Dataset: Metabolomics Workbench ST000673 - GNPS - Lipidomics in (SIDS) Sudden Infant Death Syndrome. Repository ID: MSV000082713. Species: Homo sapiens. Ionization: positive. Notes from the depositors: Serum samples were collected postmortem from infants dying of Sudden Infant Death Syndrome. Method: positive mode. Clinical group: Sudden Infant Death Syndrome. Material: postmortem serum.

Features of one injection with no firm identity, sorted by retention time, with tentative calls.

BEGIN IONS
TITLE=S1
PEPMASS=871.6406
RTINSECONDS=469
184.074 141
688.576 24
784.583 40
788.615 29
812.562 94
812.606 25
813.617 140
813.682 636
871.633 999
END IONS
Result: Best ion formula, uncertain: C50H90NNaO7P+. What was isolated is the M+1 isotope of that ion.

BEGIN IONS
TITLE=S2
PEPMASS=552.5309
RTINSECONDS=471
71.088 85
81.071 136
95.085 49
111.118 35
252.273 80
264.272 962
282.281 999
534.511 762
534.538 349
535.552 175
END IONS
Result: Best ion formula, uncertain: C35H70NO3+. A better scan would help confirm this.

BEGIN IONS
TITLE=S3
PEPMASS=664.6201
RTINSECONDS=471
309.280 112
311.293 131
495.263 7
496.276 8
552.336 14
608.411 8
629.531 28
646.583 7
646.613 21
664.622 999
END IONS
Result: Mass differences fit H2O to 646.613. Candidate ion formulas, none certain: C42H82NO4+ (score 0.88, explains 47%). The first would be C42H81NO4 as [M+H]+. Under C42H82NO4+: peaks explained: 646.613 C42H80NO3+, 311.293 C20H39O2+, 309.280 C20H37O2+. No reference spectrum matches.

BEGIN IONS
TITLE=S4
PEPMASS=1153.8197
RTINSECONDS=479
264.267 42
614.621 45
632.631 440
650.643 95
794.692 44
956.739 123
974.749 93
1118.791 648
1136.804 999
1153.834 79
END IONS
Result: Ion C60H117N2O18+, likely [M+NH4]+ of C60H113NO18; structure open. Confidence 0.98.
Fragment ions: 264.267 C18H34N+ | 650.643 C42H84NO3+ | 956.739 C54H102NO12+ (loss of C6H15NO6) | 974.749 C54H104NO13+ (loss of C6H13NO5) | 1118.791 C60H112NO17+ (loss of H2O + NH3) | 1136.804 C60H114NO18+ (loss of NH3) | 1153.834 C60H117N2O18+ (precursor)
Chance of each structure for C60H113NO18 [M+NH4]+: CCCCCCCCCCCCCC=CC(O)C(COC1OC(CO)C(O)C(OC2OC(CO)C(O)C(O)C2O)C1OC1OC(CO)C(O)C(O)C1O)NC(=O)CCCCCCCCCCCCCCCCCCCCCCC (18%) | iGb3Cer d18:0/24:1, CCCCCCCCC=CCCCCCCCCCCCCCC(=O)NC(COC1OC(CO)C(OC2OC(CO)C(O)C(OC3OC(CO)C(O)C(O)C3O)C2O)C(O)C1O)C(O)CCCCCCCCCCCCCCC (13%) | CCCCCCCCCCCCCC=CC(O)C(COC1OC(CO)C(OC2OC(CO)C(OC3OC(CO)C(O)C(O)C3O)C(O)C2O)C(O)C1O)NC(=O)CCCCCCCCCCCCCCCCCCCCCCC (11%) | CCCCCCCCCCCCCCCCCCCCCCCCCCCCCCCCCC=CC(O)C(COC1OC(CO)C(OC2OC(CO)C(OC3OC(CO)C(O)C(O)C3O)C(O)C2O)C(O)C1O)NC(=O)CCC (7%) | CCCCCCCCCCCCCC=CC(O)C(COC1OC(COC2OC(CO)C(OC3OC(CO)C(O)C(O)C3O)C(O)C2O)C(O)C(O)C1O)NC(=O)CCCCCCCCCCCCCCCCCCCCCCC (5%) | none of these (46%)

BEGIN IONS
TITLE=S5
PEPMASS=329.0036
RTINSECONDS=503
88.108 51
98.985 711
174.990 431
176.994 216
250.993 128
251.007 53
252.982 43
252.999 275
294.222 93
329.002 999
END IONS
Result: Candidate ion formulas, none certain: C6H11N4O8P2+ (score 0.19, explains 81%). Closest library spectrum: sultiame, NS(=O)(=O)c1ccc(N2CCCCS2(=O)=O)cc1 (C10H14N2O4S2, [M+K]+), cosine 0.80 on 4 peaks; too weak to name it.

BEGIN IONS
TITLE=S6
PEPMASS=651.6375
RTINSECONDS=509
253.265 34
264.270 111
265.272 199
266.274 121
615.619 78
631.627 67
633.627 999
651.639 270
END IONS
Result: Best ion formula, uncertain: C41H83N2O3+. Another ion of the same compound would help confirm this. Confidence 0.57.
Fragment ions: 615.619 C41H79N2O+ (loss of 2 H2O) | 633.627 C41H81N2O2+ (loss of H2O) | 651.639 C41H83N2O3+ (precursor)

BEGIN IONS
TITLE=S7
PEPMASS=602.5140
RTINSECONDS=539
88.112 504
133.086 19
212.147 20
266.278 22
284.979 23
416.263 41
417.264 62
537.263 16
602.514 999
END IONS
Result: Fragments with one fitting formula: 88.112 C5H14N+. Candidate ion formulas, none certain: C38H68NO4+ (score 0.28, explains 43%). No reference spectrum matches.

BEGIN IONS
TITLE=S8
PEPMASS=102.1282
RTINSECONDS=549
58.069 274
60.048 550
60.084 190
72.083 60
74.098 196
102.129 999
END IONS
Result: Best ion formula, uncertain: C6H16N+. Some main peaks are unassigned, so the spectrum may be mixed.

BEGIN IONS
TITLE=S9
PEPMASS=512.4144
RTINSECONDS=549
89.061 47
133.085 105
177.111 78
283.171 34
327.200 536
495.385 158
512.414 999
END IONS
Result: Best ion formula, uncertain: C26H58NO8+. The call may need more than this one scan. Confidence 0.59.
Fragment ions: 133.085 C6H13O3+ | 327.200 C14H31O8+ (loss of C12H27N) | 512.414 C26H58NO8+ (precursor)
Chance of each structure for C26H54O8 [M+NH4]+: Dodecylheptaglycol, CCCCCCCCCCCCOCCOCCOCCOCCOCCOCCOCCO (33%) | none of these (67%)

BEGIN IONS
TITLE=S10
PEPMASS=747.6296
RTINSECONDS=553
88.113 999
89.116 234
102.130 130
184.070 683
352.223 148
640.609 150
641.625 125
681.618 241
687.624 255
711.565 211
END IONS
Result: Fragments with one fitting formula: 88.113 C5H14N+. Formula: undetermined. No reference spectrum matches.

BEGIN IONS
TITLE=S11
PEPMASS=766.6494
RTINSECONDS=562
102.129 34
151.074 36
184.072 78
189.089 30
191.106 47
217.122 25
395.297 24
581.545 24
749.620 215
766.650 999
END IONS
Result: Fragments with one fitting formula: 102.129 C6H16N+. Formula: undetermined. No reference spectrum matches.

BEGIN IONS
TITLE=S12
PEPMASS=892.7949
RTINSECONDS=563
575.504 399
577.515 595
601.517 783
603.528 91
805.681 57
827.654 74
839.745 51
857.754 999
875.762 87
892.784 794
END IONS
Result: Best ion formula, uncertain: C55H106NO7+. The call may need more than this one scan.

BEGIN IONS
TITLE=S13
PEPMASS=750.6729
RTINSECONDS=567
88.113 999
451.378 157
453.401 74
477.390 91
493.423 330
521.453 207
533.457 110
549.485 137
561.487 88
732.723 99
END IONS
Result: Fragments with one fitting formula: 88.113 C5H14N+. Formula: undetermined. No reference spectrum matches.

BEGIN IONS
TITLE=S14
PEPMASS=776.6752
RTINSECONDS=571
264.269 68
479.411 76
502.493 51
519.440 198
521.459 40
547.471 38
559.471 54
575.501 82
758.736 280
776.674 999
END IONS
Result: Composition C48H90NO6+; not identified further. Confidence 0.94.
Fragment ions: 264.269 C18H34N+ | 479.411 C30H55O4+ | 519.440 C33H59O4+ | 521.459 C33H61O4+ | 547.471 C35H63O4+ | 559.471 C36H63O4+ | 776.674 C48H90NO6+ (precursor)

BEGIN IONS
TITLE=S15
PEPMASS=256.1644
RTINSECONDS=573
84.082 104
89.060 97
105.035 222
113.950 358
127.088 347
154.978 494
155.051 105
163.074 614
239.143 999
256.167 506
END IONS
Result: Fragments with one fitting formula: 89.060 C4H9O2+, 84.082 C5H10N+. Formula: undetermined. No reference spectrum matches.

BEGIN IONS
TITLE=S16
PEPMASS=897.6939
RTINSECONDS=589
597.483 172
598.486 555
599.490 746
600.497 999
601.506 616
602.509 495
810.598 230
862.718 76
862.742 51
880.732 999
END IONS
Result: Composition C57H94NaO6+; not identified further. Another ion of the same compound would help confirm this.

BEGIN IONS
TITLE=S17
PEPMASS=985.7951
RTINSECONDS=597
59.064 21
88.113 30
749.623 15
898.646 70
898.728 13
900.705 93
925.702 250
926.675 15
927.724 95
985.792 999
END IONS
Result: Best ion formula, uncertain: C63H105N2O6+. Another ion of the same compound would help confirm this.

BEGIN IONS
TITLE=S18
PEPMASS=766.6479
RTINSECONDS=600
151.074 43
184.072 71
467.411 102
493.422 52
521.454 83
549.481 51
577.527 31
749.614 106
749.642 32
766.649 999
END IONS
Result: Formula: undetermined. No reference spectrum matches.

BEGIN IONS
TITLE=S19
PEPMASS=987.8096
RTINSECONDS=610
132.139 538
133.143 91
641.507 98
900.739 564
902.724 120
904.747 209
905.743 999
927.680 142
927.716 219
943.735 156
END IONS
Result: Best ion formula, uncertain: C56H112N2O9P+. Confidence 0.59.
Fragment ions: 132.139 C7H18NO+ | 900.739 C52H103NO8P+ (loss of C4H9NO) | 902.724 C51H101NO9P+ (loss of C5H11N)

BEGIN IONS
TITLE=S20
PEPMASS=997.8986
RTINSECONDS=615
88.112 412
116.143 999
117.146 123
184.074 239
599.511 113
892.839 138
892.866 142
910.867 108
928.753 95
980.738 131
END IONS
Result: Fragments with one fitting formula: 116.143 C7H18N+, 88.112 C5H14N+. Formula: undetermined. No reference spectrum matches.

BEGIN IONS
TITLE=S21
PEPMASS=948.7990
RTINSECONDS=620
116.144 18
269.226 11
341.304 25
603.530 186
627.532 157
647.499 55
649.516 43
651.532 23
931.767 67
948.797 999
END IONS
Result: Composition C61H106NO6+; not identified further.

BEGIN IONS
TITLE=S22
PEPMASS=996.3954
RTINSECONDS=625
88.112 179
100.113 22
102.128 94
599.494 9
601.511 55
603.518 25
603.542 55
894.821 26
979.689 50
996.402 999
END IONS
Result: Fragments with one fitting formula: 102.128 C6H16N+, 100.113 C6H14N+, 88.112 C5H14N+. Formula: undetermined. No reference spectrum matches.

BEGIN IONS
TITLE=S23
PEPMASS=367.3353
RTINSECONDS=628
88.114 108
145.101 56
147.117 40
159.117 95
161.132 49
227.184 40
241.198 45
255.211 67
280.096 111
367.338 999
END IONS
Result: Best ion formula, uncertain: C27H43+.

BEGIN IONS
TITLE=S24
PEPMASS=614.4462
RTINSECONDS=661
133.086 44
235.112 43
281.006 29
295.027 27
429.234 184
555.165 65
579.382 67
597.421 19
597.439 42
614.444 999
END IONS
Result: Mass differences fit NH3 to 597.421. Fragments with one fitting formula: 133.086 C6H13O3+. Possible markers: 133.086 (polyethylene glycol unit). Formula: undetermined. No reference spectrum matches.

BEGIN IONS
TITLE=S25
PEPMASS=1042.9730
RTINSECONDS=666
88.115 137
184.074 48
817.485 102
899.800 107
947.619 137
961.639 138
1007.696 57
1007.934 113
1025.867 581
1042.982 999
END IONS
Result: Formula: undetermined. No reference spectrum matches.

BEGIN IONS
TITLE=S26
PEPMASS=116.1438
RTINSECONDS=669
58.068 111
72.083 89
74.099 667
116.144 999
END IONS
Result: Best ion formula, uncertain: C7H18N+. A better scan would help confirm this.

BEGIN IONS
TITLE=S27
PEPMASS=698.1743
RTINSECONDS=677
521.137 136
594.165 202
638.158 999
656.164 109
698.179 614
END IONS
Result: Mass differences fit C2H2O to 656.164, C2H4O2 to 638.158. Candidate ion formulas, none certain: C24H37NNaO21+ (score 0.20, explains 100%). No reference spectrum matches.

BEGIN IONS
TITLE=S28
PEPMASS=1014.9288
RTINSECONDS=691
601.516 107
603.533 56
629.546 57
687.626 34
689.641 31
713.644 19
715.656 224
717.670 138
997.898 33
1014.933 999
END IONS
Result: Best ion formula, uncertain: C65H122NO6+. What was isolated is the M+2 isotope of that ion.

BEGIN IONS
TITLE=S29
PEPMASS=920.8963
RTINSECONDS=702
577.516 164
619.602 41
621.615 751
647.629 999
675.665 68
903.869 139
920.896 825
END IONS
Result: Formula: undetermined. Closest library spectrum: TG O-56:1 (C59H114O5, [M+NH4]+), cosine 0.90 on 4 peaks; too weak to name it.

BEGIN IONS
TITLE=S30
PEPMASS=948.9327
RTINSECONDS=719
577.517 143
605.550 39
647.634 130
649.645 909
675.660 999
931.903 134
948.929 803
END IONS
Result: Formula: undetermined. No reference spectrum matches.

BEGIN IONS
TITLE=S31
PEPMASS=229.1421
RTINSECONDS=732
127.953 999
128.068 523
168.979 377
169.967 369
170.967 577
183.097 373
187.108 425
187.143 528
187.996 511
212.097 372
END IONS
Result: Best ion formula, uncertain: C12H21O4+. The call may need more than this one scan.

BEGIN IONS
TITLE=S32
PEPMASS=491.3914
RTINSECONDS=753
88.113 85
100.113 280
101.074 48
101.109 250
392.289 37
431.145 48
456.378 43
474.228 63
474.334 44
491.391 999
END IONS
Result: Best ion formula, uncertain: C30H52NO4+. What was isolated is the M+1 isotope of that ion.

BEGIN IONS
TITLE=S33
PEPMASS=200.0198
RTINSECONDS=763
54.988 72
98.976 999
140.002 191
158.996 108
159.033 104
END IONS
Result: Likely calcium adduct ion: CaC6H10NO4+. Confidence 0.80.

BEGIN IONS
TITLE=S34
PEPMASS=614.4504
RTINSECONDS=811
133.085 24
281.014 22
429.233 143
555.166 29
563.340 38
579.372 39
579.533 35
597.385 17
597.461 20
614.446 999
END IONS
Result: Tentatively CCCCCCCCCCCCOCCOCCOCCOCCOCCOCCOCCOCCOCC(=O)O or a related isomer (C30H60O11, [M+NH4]+).
